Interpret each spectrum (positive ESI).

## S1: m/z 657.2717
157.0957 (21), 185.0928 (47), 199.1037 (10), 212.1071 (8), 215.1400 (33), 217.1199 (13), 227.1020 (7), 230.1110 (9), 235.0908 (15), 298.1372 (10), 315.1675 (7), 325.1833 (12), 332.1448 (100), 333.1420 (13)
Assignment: Likely formula C27H40N6O13 ([M+H]+, ion C27H41N6O13+). A better scan would help confirm this. Retention time: 2.6 min.
Peak formulas, by exact mass: 185.0928 C8H13N2O3+; 199.1037 C4H15N4O5+; 212.1071 C14H14NO+; 215.1400 C10H19N2O3+; 235.0908 C8H15N2O6+
Chance of each structure for C27H40N6O13 [M+H]+: CC(C)C(NC(=O)C(CC(=O)O)NC(=O)C1CCC(=O)N1)C(=O)N1CCCC1C(=O)NC(CO)C(=O)NC(CCC(=O)O)C(=O)O (in silico) (0.18); none of these (0.82)

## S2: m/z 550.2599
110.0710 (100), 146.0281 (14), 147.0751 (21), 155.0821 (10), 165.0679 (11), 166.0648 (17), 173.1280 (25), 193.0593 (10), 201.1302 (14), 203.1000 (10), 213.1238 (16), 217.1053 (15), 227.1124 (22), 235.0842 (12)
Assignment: Fragments with one fitting formula: 147.0751 C5H11N2O3+. Tentative formulas, best first: C27H40N3O7S+ (96% of fragment height). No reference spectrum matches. Retention time: 2.6 min.

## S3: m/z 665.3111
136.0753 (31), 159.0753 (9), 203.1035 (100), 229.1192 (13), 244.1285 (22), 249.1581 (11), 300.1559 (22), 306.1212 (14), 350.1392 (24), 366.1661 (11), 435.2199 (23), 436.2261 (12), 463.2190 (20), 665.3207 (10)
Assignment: Likely formula C30H44N6O11 ([M+H]+, ion C30H45N6O11+). Retention time: 2.6 min.
Peak formulas, by exact mass: 136.0753 C8H10NO+; 159.0753 C6H11N2O3+; 244.1285 C10H18N3O4+; 665.3207 C30H45N6O11+ (precursor)

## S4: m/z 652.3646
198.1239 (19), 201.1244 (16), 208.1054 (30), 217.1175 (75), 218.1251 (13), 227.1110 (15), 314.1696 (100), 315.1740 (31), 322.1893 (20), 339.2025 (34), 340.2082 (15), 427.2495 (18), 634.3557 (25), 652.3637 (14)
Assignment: Likely formula C30H49N7O9 ([M+H]+, ion C30H50N7O9+). Class: Polypeptides. A better scan would help confirm this. Retention time: 2.6 min.
Peak formulas, by exact mass: 198.1239 C9H16N3O2+; 201.1244 C9H17N2O3+; 218.1251 C7H16N5O3+; 634.3557 C30H48N7O8+ (H2O lost); 652.3637 C30H50N7O9+ (precursor)
Chance of each structure for C30H49N7O9 [M+H]+: CC(C)CC(NC(=O)C1CCCN1C(=O)C(N)CCC(N)=O)C(=O)N1CCCC1C(=O)N1CCCC1C(=O)NC(C(=O)O)C(C)O (in silico) (0.07); CCC(C)C(NC(=O)C1CCCN1C(=O)C(N)CCC(N)=O)C(=O)N1CCCC1C(=O)N1CCCC1C(=O)NC(C(=O)O)C(C)O (in silico) (0.03); none of these (0.90)

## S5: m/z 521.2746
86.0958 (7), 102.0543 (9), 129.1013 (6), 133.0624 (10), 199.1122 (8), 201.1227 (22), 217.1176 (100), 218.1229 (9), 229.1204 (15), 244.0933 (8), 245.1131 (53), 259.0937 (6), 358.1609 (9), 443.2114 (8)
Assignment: Fragments with one fitting formula: 102.0543 C4H8NO2+, 86.0958 C5H12N+. No formula scored well. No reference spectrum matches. Retention time: 2.6 min.

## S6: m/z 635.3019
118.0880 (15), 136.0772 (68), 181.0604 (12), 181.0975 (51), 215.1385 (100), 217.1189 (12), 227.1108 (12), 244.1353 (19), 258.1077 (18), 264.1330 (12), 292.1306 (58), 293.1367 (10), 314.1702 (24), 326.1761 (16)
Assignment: Likely formula C29H42N6O10 ([M+H]+, ion C29H43N6O10+). Class: Carboxylic acids and derivatives. A better scan would help confirm this. Retention time: 2.6 min.
Peak formulas, by exact mass: 118.0880 C5H12NO2+; 136.0772 C8H10NO+; 181.0604 C8H9N2O3+; 181.0975 C9H13N2O2+; 215.1385 C10H19N2O3+; 244.1353 C15H18NO2+; 258.1077 C10H16N3O5+; 326.1761 C20H24NO3+
Chance of each structure for C29H42N6O10 [M+H]+: CC(C)C(NC(=O)C1CCCN1C(=O)C(CCC(=O)O)NC(=O)C(CCC(N)=O)NC(=O)C(N)Cc1ccc(O)cc1)C(=O)O (in silico) (0.17); none of these (0.83)

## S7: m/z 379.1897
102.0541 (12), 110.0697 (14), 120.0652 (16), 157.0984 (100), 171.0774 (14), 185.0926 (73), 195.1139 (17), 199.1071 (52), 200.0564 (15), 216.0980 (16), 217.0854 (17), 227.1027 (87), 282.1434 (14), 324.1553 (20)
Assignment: Fragments with one fitting formula: 120.0652 C4H10NO3+, 102.0541 C4H8NO2+. No formula scored well. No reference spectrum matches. Retention time: 2.7 min.

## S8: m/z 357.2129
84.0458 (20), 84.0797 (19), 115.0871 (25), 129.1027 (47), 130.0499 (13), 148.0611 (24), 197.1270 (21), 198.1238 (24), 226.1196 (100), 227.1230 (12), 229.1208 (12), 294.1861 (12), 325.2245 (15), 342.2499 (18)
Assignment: Likely formula C16H28N4O5 ([M+H]+, ion C16H29N4O5+). Retention time: 2.7 min.
Peak formulas, by exact mass: 84.0458 C4H6NO+; 84.0797 C5H10N+; 115.0871 C5H11N2O+; 129.1027 C6H13N2O+; 130.0499 C5H8NO3+; 148.0611 C5H10NO4+; 197.1270 C10H17N2O2+; 198.1238 C9H16N3O2+; 226.1196 C10H16N3O3+
Chance of each structure for C16H28N4O5 [M+H]+: Pro-Gln-Ile, CCC(C)C(NC(=O)C(CCC(N)=O)NC(=O)C1CCCN1)C(=O)O (0.16); none of these (0.84)

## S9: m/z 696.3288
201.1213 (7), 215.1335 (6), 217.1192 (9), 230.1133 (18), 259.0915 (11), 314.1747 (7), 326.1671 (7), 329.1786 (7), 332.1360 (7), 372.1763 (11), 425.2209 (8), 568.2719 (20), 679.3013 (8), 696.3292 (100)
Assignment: Likely formula C32H47N7O9 ([M+Na]+, ion C32H47N7NaO9+). Another ion of the same compound would help confirm this. Retention time: 2.7 min.
Peak formulas, by exact mass: 679.3013 C32H44N6NaO9+ (NH3 lost); 696.3292 C32H47N7NaO9+ (precursor)

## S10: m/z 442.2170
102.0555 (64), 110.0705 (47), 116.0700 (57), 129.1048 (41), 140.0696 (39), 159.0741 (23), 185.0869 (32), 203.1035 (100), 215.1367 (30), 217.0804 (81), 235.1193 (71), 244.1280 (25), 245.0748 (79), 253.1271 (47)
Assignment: Fragments with one fitting formula: 116.0700 C5H10NO2+, 102.0555 C4H8NO2+. Tentative formulas, best first: C24H32N3O3S+ (91% of fragment height). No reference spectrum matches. Retention time: 2.7 min.

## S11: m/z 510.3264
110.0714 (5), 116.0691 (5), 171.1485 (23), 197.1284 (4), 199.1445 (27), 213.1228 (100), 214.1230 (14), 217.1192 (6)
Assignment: [M+H]+ of C25H43N5O6; probably CC(C)C(N)C(=O)NC(C(=O)NC(C(=O)N1CCCC1C(=O)N1CCCC1C(=O)O)C(C)C)C(C)C or a near isomer. Class: Polypeptides. Retention time: 2.7 min.
Peak formulas, by exact mass: 110.0714 C5H8N3+; 171.1485 C9H19N2O+; 197.1284 C10H17N2O2+; 199.1445 C10H19N2O2+; 213.1228 C10H17N2O3+; 214.1230 C14H16NO+; 217.1192 C9H17N2O4+
Chance of each structure for C25H43N5O6 [M+H]+: CC(C)C(N)C(=O)NC(C(=O)NC(C(=O)N1CCCC1C(=O)N1CCCC1C(=O)O)C(C)C)C(C)C (0.74); none of these (0.26)

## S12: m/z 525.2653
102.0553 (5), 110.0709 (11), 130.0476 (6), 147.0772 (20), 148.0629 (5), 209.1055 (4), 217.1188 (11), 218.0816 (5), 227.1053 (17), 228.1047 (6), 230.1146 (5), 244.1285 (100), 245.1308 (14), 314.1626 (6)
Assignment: Likely formula C23H36N6O8 ([M+H]+, ion C23H37N6O8+). Class: Polypeptides. A better scan would help confirm this. Retention time: 2.8 min.
Peak formulas, by exact mass: 102.0553 C4H8NO2+; 110.0709 C5H8N3+; 147.0772 C5H11N2O3+; 218.0816 C12H12NO3+; 230.1146 C9H16N3O4+; 244.1285 C10H18N3O4+

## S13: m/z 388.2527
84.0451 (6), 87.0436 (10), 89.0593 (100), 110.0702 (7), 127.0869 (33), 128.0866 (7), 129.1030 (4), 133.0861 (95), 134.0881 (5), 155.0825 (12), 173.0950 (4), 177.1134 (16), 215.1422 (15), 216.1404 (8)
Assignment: [M+NH4]+ of C16H34O9, probably Octaethylene glycol, OCCOCCOCCOCCOCCOCCOCCOCCO. Class: Organooxygen compounds. Retention time: 2.8 min.
Peak formulas, by exact mass: 87.0436 C4H7O2+; 89.0593 C4H9O2+; 133.0861 C6H13O3+; 173.0950 C12H13O+; 177.1134 C8H17O4+
Chance of each structure for C16H34O9 [M+NH4]+: Octaethylene glycol, OCCOCCOCCOCCOCCOCCOCCOCCO (0.84); none of these (0.16)

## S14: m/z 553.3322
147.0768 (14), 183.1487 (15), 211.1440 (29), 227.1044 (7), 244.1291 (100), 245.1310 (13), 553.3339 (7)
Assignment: [M+H]+ of C26H44N6O7; a weak lead is CC(C)CC(N)C(=O)N1CCCC1C(=O)NC(C(=O)N1CCCC1C(=O)NC(CCC(N)=O)C(=O)O)C(C)C or something close to it. Retention time: 2.8 min.
Peak formulas, by exact mass: 147.0768 C5H11N2O3+; 183.1487 C10H19N2O+; 211.1440 C11H19N2O2+; 244.1291 C10H18N3O4+; 553.3339 C26H45N6O7+ (precursor)
Chance of each structure for C26H44N6O7 [M+H]+: CC(C)CC(N)C(=O)N1CCCC1C(=O)NC(C(=O)N1CCCC1C(=O)NC(CCC(N)=O)C(=O)O)C(C)C (0.54); CCC(C)C(N)C(=O)N1CCCC1C(=O)NC(C(=O)N1CCCC1C(=O)NC(CCC(N)=O)C(=O)O)C(C)C (in silico) (0.07); none of these (0.39)

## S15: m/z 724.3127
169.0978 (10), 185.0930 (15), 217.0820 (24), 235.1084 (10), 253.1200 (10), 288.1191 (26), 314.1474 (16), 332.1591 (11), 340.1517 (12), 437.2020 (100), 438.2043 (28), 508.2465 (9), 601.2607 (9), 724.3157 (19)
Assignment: Likely formula C31H45N7O13 ([M+H]+, ion C31H46N7O13+). Class: Polypeptides. Retention time: 2.8 min.
Peak formulas, by exact mass: 169.0978 C8H13N2O2+; 185.0930 C8H13N2O3+; 235.1084 C12H15N2O3+; 724.3157 C31H46N7O13+ (precursor)
Chance of each structure for C31H45N7O13 [M+H]+: CC(NC(=O)C(CCC(=O)O)NC(=O)C(N)CO)C(=O)N1CCCC1C(=O)NC(CO)C(=O)NC(Cc1ccccc1)C(=O)NC(CO)C(=O)O (in silico) (0.16); CC(NC(=O)C(CO)NC(=O)C(N)CCC(=O)O)C(=O)N1CCCC1C(=O)NC(CO)C(=O)NC(Cc1ccccc1)C(=O)NC(CO)C(=O)O (in silico) (0.04); none of these (0.80)

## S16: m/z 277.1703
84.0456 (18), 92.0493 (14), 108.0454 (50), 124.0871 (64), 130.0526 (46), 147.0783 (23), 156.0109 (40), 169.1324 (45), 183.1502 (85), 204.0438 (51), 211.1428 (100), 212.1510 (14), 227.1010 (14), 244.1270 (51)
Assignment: Fragments with one fitting formula: 84.0456 C4H6NO+. Commonly read as 84.0456 (glutamate or glutamine fragment), though other structures fit. No formula scored well. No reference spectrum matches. Retention time: 2.8 min.

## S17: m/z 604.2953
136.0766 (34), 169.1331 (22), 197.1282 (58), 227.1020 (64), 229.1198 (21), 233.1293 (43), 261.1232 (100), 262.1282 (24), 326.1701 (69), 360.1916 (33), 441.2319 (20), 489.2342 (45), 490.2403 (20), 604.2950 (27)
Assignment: [M+H]+ of C29H41N5O9; probably beta-casochemotide-1, CC(C)C(NC(=O)C1CCCN1C(=O)C(N)Cc1ccc(O)cc1)C(=O)NC(CCC(=O)O)C(=O)N1CCCC1C(=O)O or a near isomer. Class: Polypeptides. Retention time: 2.8 min.
Peak formulas, by exact mass: 136.0766 C8H10NO+; 169.1331 C9H17N2O+; 197.1282 C10H17N2O2+; 227.1020 C10H15N2O4+; 233.1293 C13H17N2O2+; 261.1232 C14H17N2O3+; 489.2342 C24H33N4O7+; 604.2950 C29H42N5O9+ (precursor)
Chance of each structure for C29H41N5O9 [M+H]+: beta-casochemotide-1, CC(C)C(NC(=O)C1CCCN1C(=O)C(N)Cc1ccc(O)cc1)C(=O)NC(CCC(=O)O)C(=O)N1CCCC1C(=O)O (0.73); none of these (0.27)

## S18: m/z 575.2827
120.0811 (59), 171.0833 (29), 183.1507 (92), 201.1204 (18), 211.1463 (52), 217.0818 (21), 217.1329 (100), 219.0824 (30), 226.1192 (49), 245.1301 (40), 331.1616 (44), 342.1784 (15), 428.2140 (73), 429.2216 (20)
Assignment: Likely formula C27H38N6O8 ([M+H]+, ion C27H39N6O8+). Class: Polypeptides. Retention time: 2.9 min.
Peak formulas, by exact mass: 120.0811 C8H10N+; 183.1507 C10H19N2O+; 217.1329 C13H17N2O+; 226.1192 C10H16N3O3+
Chance of each structure for C27H38N6O8 [M+H]+: NC(=O)CCC(NC(=O)C1CCCN1C(=O)C1CCCN1C(=O)C(N)Cc1ccccc1)C(=O)NC(CO)C(=O)O (0.48); CC(NC(=O)CNC(=O)C1CCCN1C(=O)C1CCCN1C(=O)C(N)Cc1ccccc1)C(=O)NC(CO)C(=O)O (in silico) (0.05); none of these (0.47)

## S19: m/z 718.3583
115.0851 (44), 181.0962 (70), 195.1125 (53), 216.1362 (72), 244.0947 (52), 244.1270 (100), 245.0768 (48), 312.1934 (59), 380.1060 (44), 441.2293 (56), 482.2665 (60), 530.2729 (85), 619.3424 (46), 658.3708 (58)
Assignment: Likely formula C30H51N7O13 ([M+H]+, ion C30H52N7O13+). Class: Polypeptides. A better scan would help confirm this. Retention time: 2.9 min.
Peak formulas, by exact mass: 181.0962 C9H13N2O2+; 195.1125 C10H15N2O2+

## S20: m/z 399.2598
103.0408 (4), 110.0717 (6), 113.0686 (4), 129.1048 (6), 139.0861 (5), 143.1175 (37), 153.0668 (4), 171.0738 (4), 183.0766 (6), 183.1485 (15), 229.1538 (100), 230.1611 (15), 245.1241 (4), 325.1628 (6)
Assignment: Likely formula C19H34N4O5 ([M+H]+, ion C19H35N4O5+). Retention time: 2.9 min.
Peak formulas, by exact mass: 110.0717 C5H8N3+; 139.0861 C7H11N2O+; 143.1175 C7H15N2O+; 153.0668 C7H9N2O2+; 183.0766 C8H11N2O3+; 183.1485 C10H19N2O+; 229.1538 C11H21N2O3+; 245.1241 C9H17N4O4+
Chance of each structure for C19H34N4O5 [M+H]+: CCC(C)C(NC(=O)C1CCCN1C(=O)C(NC(=O)C(C)N)C(C)C)C(=O)O (0.21); CCC(C)C(NC(=O)C1CCCN1C(=O)C(NC(=O)CN)C(C)CC)C(=O)O (in silico) (0.04); none of these (0.75)

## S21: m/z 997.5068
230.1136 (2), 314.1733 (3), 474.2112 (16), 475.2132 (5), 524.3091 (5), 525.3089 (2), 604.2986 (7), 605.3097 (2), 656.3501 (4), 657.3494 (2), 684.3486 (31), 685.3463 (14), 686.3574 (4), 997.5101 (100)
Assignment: Best ion formula, uncertain: C46H69N12O13+. Retention time: 2.9 min.

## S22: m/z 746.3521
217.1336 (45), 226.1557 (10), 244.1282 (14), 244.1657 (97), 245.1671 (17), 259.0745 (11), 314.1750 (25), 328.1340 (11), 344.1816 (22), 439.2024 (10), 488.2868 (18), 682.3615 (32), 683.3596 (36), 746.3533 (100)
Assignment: Likely formula C35H51N7O9S ([M+H]+, ion C35H52N7O9S+). Retention time: 2.9 min.
Peak formulas, by exact mass: 217.1336 C13H17N2O+; 226.1557 C11H20N3O2+; 244.1657 C11H22N3O3+; 746.3533 C35H52N7O9S+ (precursor)
Chance of each structure for C35H51N7O9S [M+H]+: CS(=O)CCC(NC(=O)C1CCC(=O)N1)C(=O)N1CCCC1C(=O)NC(Cc1ccccc1)C(=O)N1CCCC1C(=O)NC(CCCCN)C(=O)O (in silico) (0.18); none of these (0.82)

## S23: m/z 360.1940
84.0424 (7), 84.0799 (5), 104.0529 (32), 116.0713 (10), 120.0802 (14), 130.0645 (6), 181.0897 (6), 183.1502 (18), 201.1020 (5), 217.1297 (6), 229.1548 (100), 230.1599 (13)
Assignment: Likely formula C16H29N3O4S ([M+H]+, ion C16H30N3O4S+). Retention time: 2.9 min.
Peak formulas, by exact mass: 84.0799 C5H10N+; 104.0529 C4H10NS+; 116.0713 C5H10NO2+; 120.0802 C8H10N+; 130.0645 C9H8N+; 181.0897 C7H17O3S+; 183.1502 C10H19N2O+; 229.1548 C11H21N2O3+
Chance of each structure for C16H29N3O4S [M+H]+: Met-Pro-Ile, CCC(C)C(NC(=O)C1CCCN1C(=O)C(N)CCSC)C(=O)O (0.26); Met-Pro-Leu, CSCCC(N)C(=O)N1CCCC1C(=O)NC(CC(C)C)C(=O)O (0.21); none of these (0.53)

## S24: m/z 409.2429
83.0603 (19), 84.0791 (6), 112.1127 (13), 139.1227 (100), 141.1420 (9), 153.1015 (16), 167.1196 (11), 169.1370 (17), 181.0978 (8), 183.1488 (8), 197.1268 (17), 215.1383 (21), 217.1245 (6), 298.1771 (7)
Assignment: Fragments with one fitting formula: 167.1196 C9H15N2O+, 112.1127 C7H14N+, 84.0791 C5H10N+. No formula scored well. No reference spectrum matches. Retention time: 2.9 min.

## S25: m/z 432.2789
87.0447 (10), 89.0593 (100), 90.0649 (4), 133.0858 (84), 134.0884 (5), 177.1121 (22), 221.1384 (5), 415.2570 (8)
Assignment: [M+NH4]+ of C18H38O10, probably Nonaethylene glycol, OCCOCCOCCOCCOCCOCCOCCOCCOCCO. Class: Organooxygen compounds. Retention time: 2.9 min.
Peak formulas, by exact mass: 87.0447 C4H7O2+; 89.0593 C4H9O2+; 133.0858 C6H13O3+; 177.1121 C8H17O4+; 221.1384 C10H21O5+; 415.2570 C18H39O10+ (NH3 lost)
Chance of each structure for C18H38O10 [M+NH4]+: Nonaethylene glycol, OCCOCCOCCOCCOCCOCCOCCOCCOCCO (0.86); none of these (0.14)

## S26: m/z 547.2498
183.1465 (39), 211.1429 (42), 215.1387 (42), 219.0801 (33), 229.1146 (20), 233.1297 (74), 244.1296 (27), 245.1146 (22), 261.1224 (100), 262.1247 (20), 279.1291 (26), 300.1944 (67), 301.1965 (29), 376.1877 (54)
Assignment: Best ion formula, uncertain: C25H35N6O8+. This spectrum alone may not be enough to confirm it. Retention time: 3.0 min.
Peak formulas, by exact mass: 211.1429 C11H19N2O2+; 215.1387 C10H19N2O3+; 219.0801 C16H11O+; 229.1146 C5H17N4O6+; 244.1296 C10H18N3O4+; 261.1224 C14H17N2O3+; 279.1291 C9H19N4O6+

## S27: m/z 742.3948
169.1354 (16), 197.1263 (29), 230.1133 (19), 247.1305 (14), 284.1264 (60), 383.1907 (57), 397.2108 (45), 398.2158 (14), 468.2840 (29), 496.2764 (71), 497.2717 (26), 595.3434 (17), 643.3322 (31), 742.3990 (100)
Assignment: [M+H]+ of C33H55N7O12; a weak lead is CCC(C)C(NC(=O)C(CCC(=O)O)NC(=O)CNC(=O)C1CCCN1C(=O)C(N)C(C)C)C(=O)NC(C(=O)NC(CCC(=O)O)C(=O)O)C(C)C or something close to it. Retention time: 3.0 min.
Peak formulas, by exact mass: 169.1354 C9H17N2O+; 643.3322 C28H47N6O11+ (C5H9NO lost); 742.3990 C33H56N7O12+ (precursor)
Chance of each structure for C33H55N7O12 [M+H]+: CCC(C)C(NC(=O)C(CCC(=O)O)NC(=O)CNC(=O)C1CCCN1C(=O)C(N)C(C)C)C(=O)NC(C(=O)NC(CCC(=O)O)C(=O)O)C(C)C (0.59); CC(C)CC(NC(=O)C(CCC(=O)O)NC(=O)CNC(=O)C1CCCN1C(=O)C(N)C(C)C)C(=O)NC(C(=O)NC(CCC(=O)O)C(=O)O)C(C)C (in silico) (0.03); none of these (0.38)

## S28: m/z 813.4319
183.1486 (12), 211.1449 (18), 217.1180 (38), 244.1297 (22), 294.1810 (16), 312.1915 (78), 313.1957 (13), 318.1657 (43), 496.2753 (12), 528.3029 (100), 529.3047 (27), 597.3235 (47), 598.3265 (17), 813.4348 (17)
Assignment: Likely formula C36H60N8O13 ([M+H]+, ion C36H61N8O13+). Retention time: 3.0 min.
Peak formulas, by exact mass: 183.1486 C10H19N2O+; 211.1449 C11H19N2O2+; 294.1810 C15H24N3O3+; 813.4348 C36H61N8O13+ (precursor)

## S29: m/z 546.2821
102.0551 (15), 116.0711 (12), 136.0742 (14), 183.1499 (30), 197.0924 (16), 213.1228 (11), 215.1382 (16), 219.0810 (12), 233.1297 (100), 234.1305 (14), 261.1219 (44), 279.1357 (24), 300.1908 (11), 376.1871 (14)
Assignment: Fragments with one fitting formula: 116.0711 C5H10NO2+, 102.0551 C4H8NO2+. No formula scored well. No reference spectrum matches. Retention time: 3.0 min.

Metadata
MS platform: maXis
Setting: bioreactor
Treatment: Phenalanocholic acid
Time: 24 h
Data set: Bile Acid Bioreactor Samples
